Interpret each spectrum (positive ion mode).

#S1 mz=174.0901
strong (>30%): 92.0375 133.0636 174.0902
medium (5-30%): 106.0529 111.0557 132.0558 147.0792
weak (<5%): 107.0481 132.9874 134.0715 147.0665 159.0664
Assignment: Neutral losses: HCN to 147.0792. Low-mass fragments fit 134.0715 C7H8N3+, 132.0558 C7H6N3+. Retention 0.8 min.

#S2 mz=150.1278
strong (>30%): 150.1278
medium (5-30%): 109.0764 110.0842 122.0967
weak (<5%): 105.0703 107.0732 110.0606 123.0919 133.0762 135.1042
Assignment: Ion formula C10H16N+; adduct and structure open. Retention 0.3 min.

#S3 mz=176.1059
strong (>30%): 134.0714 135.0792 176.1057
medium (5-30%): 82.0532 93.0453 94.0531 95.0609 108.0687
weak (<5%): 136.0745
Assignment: Low-mass fragments fit 134.0714 C7H8N3+. Retention 0.6 min.

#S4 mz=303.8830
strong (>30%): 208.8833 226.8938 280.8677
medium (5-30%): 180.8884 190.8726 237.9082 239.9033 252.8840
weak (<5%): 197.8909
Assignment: Likely inorganic or metal-containing ion. Confidence 0.80. Retention 1.2 min.

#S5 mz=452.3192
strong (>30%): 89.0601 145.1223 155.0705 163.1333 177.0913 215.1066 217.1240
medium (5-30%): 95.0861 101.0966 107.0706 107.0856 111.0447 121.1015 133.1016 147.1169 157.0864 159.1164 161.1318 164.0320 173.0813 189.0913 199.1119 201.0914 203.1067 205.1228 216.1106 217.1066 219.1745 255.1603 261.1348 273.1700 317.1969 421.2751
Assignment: Candidate ion formulas, none certain: C26H46NO3S+ (64% of fragment height). The first would be C26H45NO3S as [M+H]+. Under C26H46NO3S+: assigned ions: 219.1745 C15H23O+, 217.1240 C14H17O2+, 215.1066 C14H15O2+, 205.1228 C13H17O2+, 203.1067 C13H15O2+, 201.0914 C13H13O2+, 199.1119 C14H15O+, 189.0913 C12H13O2+, 177.0913 C11H13O2+, 163.1333 C8H19O3+, 157.0864 C8H13O3+, 155.0705 C8H11O3+, 147.1169 C11H15+, 145.1223 C8H17O2+, 133.1016 C10H13+, 121.1015 C9H13+, 111.0447 C6H7O2+, 107.0856 C8H11+, 107.0706 C4H11O3+, 101.0966 C6H13O+, 95.0861 C7H11+. Retention 0.9 min.

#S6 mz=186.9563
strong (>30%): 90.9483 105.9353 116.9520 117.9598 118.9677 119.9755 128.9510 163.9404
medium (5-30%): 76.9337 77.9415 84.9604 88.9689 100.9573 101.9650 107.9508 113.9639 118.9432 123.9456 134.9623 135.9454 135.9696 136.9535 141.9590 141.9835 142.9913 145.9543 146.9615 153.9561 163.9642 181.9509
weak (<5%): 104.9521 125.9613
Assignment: Likely inorganic or metal-containing ion. Confidence 0.80. Retention 1.2 min.

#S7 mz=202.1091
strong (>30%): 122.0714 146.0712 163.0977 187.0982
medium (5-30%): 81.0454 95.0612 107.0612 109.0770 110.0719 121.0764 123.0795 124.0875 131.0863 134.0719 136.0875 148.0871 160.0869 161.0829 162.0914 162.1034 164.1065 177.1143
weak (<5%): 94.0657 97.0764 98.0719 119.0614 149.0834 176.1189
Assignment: Ion formula C10H12N5+; adduct and structure open. A better scan would help confirm this. Confidence 0.94. Retention 0.4 min.
Peaks:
163.0977 C8H11N4+ loss of C2HN
162.1034 C9H12N3+ loss of CN2
161.0829 C8H9N4+ loss of C2H3N
160.0869 C9H10N3+ loss of CH2N2
149.0834 C7H9N4+ loss of C3H3N
148.0871 C8H10N3+ loss of C2H2N2
146.0712 C8H8N3+ loss of C2H4N2
136.0875 C7H10N3+ loss of C3H2N2
134.0719 C7H8N3+ loss of C3H4N2
124.0875 C6H10N3+ loss of C4H2N2
122.0714 C6H8N3+ loss of C4H4N2
121.0764 C7H9N2+ loss of C3H3N3
119.0614 C7H7N2+ loss of C3H5N3
110.0719 C5H8N3+ loss of C5H4N2
109.0770 C6H9N2+ loss of C4H3N3
107.0612 C6H7N2+ loss of C4H5N3
98.0719 C4H8N3+ loss of C6H4N2
97.0764 C5H9N2+ loss of C5H3N3
95.0612 C5H7N2+ loss of C5H5N3
94.0657 C6H8N+ loss of C4H4N4
81.0454 C4H5N2+ loss of C6H7N3

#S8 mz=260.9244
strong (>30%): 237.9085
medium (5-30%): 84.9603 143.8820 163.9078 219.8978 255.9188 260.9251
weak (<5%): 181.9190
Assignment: Likely inorganic or metal-containing ion. Confidence 0.80. Retention 1.2 min.

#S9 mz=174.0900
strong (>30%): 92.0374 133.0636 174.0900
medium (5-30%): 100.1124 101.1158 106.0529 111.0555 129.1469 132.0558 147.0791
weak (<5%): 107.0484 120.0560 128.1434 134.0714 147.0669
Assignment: Neutral losses: HCN to 147.0791. Low-mass fragments fit 134.0714 C7H8N3+, 132.0558 C7H6N3+. Retention 0.5 min.

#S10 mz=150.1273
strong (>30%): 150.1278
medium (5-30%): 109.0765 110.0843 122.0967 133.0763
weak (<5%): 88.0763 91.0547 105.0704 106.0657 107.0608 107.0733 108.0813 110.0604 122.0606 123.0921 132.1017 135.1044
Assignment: Ion formula C10H16N+; adduct and structure open. Retention 0.7 min.

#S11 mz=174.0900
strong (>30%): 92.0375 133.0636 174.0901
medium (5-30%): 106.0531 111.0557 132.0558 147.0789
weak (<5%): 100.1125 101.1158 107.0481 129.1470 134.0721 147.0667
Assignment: Neutral losses: HCN to 147.0789. Low-mass fragments fit 134.0721 C7H8N3+, 132.0558 C7H6N3+. Retention 0.6 min.

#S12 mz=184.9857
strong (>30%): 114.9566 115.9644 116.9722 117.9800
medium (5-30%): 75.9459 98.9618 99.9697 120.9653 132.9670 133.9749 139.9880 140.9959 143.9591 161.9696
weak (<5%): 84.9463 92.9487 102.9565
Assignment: Likely inorganic or metal-containing ion. Confidence 0.80. Retention 1.0 min.

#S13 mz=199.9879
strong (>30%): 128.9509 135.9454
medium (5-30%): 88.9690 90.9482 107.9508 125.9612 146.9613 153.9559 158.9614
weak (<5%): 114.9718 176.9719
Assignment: Likely inorganic or metal-containing ion. Confidence 0.80. Retention 1.1 min.

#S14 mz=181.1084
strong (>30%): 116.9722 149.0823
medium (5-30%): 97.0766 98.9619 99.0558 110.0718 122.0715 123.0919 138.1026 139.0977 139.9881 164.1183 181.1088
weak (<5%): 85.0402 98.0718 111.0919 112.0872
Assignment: C8H13N4O+; most likely C8H12N4O as [M+H]+. No structure assigned. Confidence 0.77. Retention 1.0 min.
Peaks:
181.1088 precursor
149.0823 C7H9N4+ loss of CH4O
139.0977 C6H11N4+ loss of C2H2O
138.1026 C7H12N3+ loss of HNCO
123.0919 C7H11N2+ loss of CH2N2O
122.0715 C6H8N3+ loss of C2H5NO
112.0872 C5H10N3+ loss of C3H3NO
111.0919 C6H11N2+ loss of C2H2N2O
110.0718 C5H8N3+ loss of C3H5NO
99.0558 C4H7N2O+ loss of C4H6N2
98.0718 C4H8N3+ loss of C4H5NO
97.0766 C5H9N2+ loss of C3H4N2O
85.0402 C3H5N2O+ loss of C5H8N2

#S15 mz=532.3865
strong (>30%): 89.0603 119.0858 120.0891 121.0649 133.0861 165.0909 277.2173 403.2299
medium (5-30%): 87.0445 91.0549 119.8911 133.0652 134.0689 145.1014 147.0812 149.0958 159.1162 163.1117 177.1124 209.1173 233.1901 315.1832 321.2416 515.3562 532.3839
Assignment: [M+NH4]+ of C28H50O8; a weak lead is CC(C)(C)CC(C)(C)c1ccc(OCCOCCOCCOCCOCCOCCOCCO)cc1 or something close to it. Class: Benzene and substituted derivatives. Confidence 0.52. Retention 0.9 min.
Peaks:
532.3839 precursor
277.2173 C18H29O2+
233.1901 C16H25O+
209.1173 C12H17O3+
165.0909 C10H13O2+
163.1117 C11H15O+
149.0958 C10H13O+
147.0812 C10H11O+
145.1014 C11H13+
133.0652 C9H9O+
121.0649 C8H9O+
119.0858 C9H11+
91.0549 C7H7+
87.0445 C4H7O2+
Possible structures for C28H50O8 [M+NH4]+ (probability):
CC(C)(C)CC(C)(C)c1ccc(OCCOCCOCCOCCOCCOCCOCCO)cc1 (0.44)
other (0.56)

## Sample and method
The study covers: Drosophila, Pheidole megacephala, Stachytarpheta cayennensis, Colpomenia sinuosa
Mass spectrometer: Q Exactive
Method: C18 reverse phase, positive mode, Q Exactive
Extract: methanol-water (7:3)
Latitude and longitude as deposited: 21.63 N, 158.05 W
Title: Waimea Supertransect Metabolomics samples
